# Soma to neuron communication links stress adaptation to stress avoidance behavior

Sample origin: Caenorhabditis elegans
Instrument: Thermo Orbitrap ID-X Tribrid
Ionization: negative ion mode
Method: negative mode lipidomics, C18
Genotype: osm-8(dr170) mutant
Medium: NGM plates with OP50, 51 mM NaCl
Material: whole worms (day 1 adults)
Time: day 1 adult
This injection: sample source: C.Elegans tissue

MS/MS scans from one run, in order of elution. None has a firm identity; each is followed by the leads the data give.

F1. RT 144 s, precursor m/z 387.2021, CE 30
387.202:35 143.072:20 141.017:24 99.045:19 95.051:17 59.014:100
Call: Best ion formula, uncertain: C19H31O8-. Estimated probability 0.84. The spectrum may be mixed.
Annotated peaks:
  59.014 C2H3O2-
  99.045 C5H7O2-
  387.202 C19H31O8- precursor

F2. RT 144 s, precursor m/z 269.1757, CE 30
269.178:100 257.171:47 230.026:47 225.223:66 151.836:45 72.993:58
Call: Best ion formula, uncertain: C15H25O4-. A better scan would help confirm this. The spectrum may be mixed.

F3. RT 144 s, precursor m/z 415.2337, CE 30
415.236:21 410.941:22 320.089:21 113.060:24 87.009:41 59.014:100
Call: Ion formula C21H35O8-; adduct and structure open. A better scan would help confirm this. Estimated probability 0.97. The spectrum may be mixed.
Annotated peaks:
  59.014 C2H3O2-
  87.009 C3H3O3-
  415.236 C21H35O8- precursor

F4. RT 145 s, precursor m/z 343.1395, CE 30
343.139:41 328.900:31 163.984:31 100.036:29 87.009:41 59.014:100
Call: Best ion formula, uncertain: C16H23O8-. Estimated probability 0.54. The spectrum may be mixed.
Annotated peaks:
  59.014 C2H3O2-
  87.009 C3H3O3-
  343.139 C16H23O8- precursor

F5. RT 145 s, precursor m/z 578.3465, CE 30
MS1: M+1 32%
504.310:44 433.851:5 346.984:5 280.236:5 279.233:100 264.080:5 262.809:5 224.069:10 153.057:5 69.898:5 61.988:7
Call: Probably LPC 18:2, C26H50NO7P, as [M+CH3COO]-. Estimated probability 0.84.
Annotated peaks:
  224.069 C7H15NO5P-
  264.080 C13H15NO3P-
  279.233 C18H31O2-
  504.310 C25H47NO7P-

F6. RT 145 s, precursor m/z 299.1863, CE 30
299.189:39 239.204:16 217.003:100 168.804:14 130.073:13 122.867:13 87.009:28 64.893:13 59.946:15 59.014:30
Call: Best ion formula, uncertain: C16H27O5-. A better scan would help confirm this. The spectrum may be mixed.

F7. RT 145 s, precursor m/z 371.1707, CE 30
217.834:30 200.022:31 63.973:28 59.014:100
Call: Best ion formula, uncertain: C18H27O8-. Estimated probability 0.72. The spectrum may be mixed.
Annotated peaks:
  59.014 C2H3O2-

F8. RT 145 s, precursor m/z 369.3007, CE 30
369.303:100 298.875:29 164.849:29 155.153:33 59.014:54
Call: Best ion formula, uncertain: C22H41O4-. The spectrum may be mixed.

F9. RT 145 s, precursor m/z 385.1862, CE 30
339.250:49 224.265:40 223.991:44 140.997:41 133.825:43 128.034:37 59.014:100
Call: Best ion formula, uncertain: C19H29O8-. A better scan would help confirm this. Much of the strong signal is not assigned to this ion. The spectrum may be mixed.

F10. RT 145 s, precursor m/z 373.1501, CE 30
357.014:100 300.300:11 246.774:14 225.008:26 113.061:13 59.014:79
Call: Best ion formula, uncertain: C17H25O9-. A better scan would help confirm this. Much of the strong signal is not assigned to this ion. The spectrum may be mixed.

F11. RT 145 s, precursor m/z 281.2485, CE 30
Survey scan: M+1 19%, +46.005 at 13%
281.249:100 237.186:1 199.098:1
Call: Best ion formula, uncertain: C18H33O2-. A better scan would help confirm this. Estimated probability 0.88.
Annotated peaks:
  237.186 C15H25O2-
  281.249 C18H33O2- precursor

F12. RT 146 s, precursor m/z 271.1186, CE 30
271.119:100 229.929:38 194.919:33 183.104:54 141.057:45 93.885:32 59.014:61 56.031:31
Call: Ion formula C13H19O6-; adduct and structure open. A better scan would help confirm this. The spectrum may be mixed.

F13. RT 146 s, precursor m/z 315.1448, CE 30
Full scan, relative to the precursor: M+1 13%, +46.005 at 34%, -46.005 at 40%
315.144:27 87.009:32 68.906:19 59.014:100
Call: Best ion formula, uncertain: C15H23O7-. A better scan would help confirm this. Estimated probability 0.84.
Annotated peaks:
  59.014 C2H3O2-
  87.009 C3H3O3-
  315.144 C15H23O7- precursor

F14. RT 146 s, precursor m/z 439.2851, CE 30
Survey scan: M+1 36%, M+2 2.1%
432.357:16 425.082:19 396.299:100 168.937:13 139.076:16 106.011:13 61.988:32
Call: Best ion formula, uncertain: C28H39O4-. A better scan would help confirm this. Much of the strong signal is not assigned to this ion.

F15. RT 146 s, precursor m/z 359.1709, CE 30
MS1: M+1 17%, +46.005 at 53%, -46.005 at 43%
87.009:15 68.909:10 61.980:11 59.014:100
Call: Best ion formula, uncertain: C17H27O8-. Estimated probability 0.84.
Annotated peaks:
  59.014 C2H3O2-
  87.009 C3H3O3-

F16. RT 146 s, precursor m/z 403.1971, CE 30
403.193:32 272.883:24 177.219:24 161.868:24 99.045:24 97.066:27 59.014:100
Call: Ion formula C19H31O9-; adduct and structure open. A better scan would help confirm this. Estimated probability 0.95. The spectrum may be mixed.
Annotated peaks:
  59.014 C2H3O2-
  97.066 C6H9O-
  99.045 C5H7O2-
  403.193 C19H31O9- precursor

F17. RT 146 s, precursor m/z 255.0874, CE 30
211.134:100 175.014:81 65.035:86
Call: Best ion formula, uncertain: C12H15O6-. A better scan would help confirm this. The spectrum may be mixed.

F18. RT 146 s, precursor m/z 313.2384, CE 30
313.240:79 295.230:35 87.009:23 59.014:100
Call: Best ion formula, uncertain: C18H33O4-. Estimated probability 0.76. The spectrum may be mixed.
Annotated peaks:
  59.014 C2H3O2-
  87.009 C3H3O3-
  313.240 C18H33O4- precursor

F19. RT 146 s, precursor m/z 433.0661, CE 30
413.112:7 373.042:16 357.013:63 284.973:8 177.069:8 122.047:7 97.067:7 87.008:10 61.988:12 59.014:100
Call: No annotation. The spectrum may be mixed.
